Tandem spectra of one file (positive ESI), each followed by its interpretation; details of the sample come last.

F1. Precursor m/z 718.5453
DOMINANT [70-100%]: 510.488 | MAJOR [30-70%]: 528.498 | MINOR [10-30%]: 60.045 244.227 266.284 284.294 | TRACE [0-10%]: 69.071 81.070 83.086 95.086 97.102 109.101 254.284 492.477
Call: The ion is C39H76NO10+. Retention 815 s.

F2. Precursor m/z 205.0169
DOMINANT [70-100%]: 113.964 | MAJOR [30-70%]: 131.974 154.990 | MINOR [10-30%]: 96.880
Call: Reads as inorganic or metal-containing ion. (p = 0.80). Retention 824 s.

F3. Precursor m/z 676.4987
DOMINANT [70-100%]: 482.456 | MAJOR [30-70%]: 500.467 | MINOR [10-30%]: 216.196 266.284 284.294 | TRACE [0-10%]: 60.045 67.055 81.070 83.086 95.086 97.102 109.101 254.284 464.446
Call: Ion C36H70NO10+, likely [M+H]+ of C36H69NO10; structure open. Retention 815 s.

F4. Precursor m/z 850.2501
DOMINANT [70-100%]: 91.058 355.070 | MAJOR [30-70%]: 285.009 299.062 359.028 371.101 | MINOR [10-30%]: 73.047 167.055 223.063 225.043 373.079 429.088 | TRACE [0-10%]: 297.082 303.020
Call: Reads as siloxane background ion. (p = 0.95). Retention 823 s.

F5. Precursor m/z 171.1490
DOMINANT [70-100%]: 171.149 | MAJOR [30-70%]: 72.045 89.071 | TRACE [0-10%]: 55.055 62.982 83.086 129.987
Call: Ion C9H19N2O+, likely [M+H]+ of C9H18N2O; structure open. (p = 0.90). Retention 803 s.
Chance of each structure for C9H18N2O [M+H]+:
  3-Cyclohexyl-1,1-dimethylurea, CN(C)C(=O)NC1CCCCC1: 0.28
  none of these: 0.72
Assigned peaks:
  m/z 171.149 C9H19N2O+ (precursor)
  m/z 89.071 C3H9N2O+ (C6H10 lost)
  m/z 83.086 C6H11+ (C3H8N2O lost)
  m/z 72.045 C3H6NO+ (C6H13N lost)
  m/z 55.055 C4H7+

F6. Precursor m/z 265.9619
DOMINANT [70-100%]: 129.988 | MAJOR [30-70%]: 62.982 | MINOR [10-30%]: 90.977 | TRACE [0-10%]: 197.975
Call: Reads as inorganic or metal-containing ion. (p = 0.80). Retention 815 s.

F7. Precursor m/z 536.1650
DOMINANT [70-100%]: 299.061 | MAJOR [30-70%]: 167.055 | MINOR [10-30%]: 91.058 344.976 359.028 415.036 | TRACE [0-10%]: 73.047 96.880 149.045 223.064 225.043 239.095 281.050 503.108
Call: Reads as siloxane background ion. (p = 0.95). Retention 823 s.

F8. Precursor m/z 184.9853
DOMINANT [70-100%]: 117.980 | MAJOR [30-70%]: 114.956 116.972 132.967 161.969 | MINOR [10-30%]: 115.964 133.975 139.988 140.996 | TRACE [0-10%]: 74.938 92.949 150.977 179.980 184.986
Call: Reads as inorganic or metal-containing ion. (p = 0.80). Retention 812 s.

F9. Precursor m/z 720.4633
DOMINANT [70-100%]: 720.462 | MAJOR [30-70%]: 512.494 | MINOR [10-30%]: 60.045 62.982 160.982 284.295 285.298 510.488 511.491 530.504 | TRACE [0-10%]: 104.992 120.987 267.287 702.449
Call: Formula: undetermined. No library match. Retention 817 s.

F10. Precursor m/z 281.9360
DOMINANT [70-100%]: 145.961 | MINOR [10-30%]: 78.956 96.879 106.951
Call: Reads as inorganic or metal-containing ion. (p = 0.80). Retention 808 s.

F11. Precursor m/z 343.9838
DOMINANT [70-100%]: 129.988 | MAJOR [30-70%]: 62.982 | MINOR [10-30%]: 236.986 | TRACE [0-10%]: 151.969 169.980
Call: Reads as inorganic or metal-containing ion. (p = 0.80). Retention 807 s.

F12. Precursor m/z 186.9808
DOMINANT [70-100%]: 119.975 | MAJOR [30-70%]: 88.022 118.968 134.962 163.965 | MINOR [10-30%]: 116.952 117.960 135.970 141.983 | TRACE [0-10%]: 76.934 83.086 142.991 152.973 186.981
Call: Reads as inorganic or metal-containing ion. (p = 0.80). Retention 814 s.

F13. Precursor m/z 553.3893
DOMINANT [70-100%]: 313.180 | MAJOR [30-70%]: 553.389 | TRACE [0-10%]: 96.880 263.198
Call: The ion is C30H58NaO5S+. Another ion of the same compound would help confirm this. Retention 810 s.

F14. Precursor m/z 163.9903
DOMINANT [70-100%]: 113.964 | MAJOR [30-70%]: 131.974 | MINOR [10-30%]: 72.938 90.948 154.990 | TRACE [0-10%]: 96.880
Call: Reads as inorganic or metal-containing ion. (p = 0.80). Retention 807 s.

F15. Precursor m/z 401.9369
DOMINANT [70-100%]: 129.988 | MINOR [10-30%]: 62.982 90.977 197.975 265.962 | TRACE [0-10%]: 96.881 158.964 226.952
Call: Reads as inorganic or metal-containing ion. (p = 0.80). Retention 807 s.

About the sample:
Source given for the study: environmental samples
MS platform: QExactive+
Material: seawater DOM extract (SPE PPL) mixed with algal extract
Treatment: DOM plus high algal extract (45 ug)
Study: DOM LCMS Interlab Ring Trial - Lab 9
MassIVE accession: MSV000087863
